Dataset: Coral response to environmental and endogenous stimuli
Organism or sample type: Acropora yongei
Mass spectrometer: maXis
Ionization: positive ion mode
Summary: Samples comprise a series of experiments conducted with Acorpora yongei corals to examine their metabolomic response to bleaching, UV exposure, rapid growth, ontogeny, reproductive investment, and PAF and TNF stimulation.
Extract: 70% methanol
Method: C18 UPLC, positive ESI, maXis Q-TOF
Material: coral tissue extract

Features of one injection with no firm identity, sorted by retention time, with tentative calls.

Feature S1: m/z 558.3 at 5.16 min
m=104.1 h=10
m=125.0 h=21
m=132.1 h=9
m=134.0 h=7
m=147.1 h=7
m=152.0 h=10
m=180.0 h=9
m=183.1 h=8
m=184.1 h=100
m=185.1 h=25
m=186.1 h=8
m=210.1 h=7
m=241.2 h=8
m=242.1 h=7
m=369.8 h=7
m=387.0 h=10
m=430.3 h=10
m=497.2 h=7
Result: Tentatively the lipid PC 20:4 (C28H48NO8P, [M+H]+).

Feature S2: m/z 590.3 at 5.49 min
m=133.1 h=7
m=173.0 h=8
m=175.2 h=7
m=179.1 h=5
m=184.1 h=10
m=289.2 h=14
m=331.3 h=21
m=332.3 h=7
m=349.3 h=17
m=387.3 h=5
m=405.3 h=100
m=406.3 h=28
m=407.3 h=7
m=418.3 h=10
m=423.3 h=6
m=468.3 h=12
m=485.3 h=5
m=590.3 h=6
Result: Tentatively the lipid PS 22:3 (C28H48NO10P, [M+H]+).

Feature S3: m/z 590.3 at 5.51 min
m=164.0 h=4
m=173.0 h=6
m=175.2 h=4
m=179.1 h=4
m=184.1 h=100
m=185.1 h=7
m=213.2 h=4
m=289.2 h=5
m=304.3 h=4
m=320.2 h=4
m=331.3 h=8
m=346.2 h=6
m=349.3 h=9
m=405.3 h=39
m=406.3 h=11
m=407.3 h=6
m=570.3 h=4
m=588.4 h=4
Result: Probably PS 22:3, C28H48NO10P, as [M+H]+. This scan alone may not settle the call.
